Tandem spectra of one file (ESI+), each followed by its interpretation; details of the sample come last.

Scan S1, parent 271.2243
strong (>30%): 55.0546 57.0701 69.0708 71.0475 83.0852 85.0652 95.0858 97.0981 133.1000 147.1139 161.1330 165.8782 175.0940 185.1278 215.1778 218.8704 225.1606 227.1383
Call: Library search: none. Formula: undetermined. Low-mass fragments fit 69.0708 C5H9+, 57.0701 C4H9+, 55.0546 C4H7+.

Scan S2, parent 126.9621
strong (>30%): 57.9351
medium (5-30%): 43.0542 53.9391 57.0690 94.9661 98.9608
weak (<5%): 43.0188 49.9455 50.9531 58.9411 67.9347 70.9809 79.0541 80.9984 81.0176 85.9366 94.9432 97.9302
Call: Reads as inorganic or metal-containing ion.

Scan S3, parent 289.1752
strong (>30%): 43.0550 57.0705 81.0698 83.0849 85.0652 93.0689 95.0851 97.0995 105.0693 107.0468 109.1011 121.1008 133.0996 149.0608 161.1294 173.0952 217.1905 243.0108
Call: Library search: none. Ranked ion formulas (unconfirmed): C13H25N2O5+ 0.18. Low-mass fragments fit 121.1008 C9H13+, 109.1011 C8H13+, 105.0693 C8H9+, 95.0851 C7H11+, 85.0652 C5H9O+, 83.0849 C6H11+, 81.0698 C6H9+, 57.0705 C4H9+, 43.0550 C3H7+.

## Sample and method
Species: Homo sapiens
MS platform: 6545 Q-TOF LC/MS
Study: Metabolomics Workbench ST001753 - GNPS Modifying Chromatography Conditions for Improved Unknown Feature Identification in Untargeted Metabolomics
Tags: GNPS
Repository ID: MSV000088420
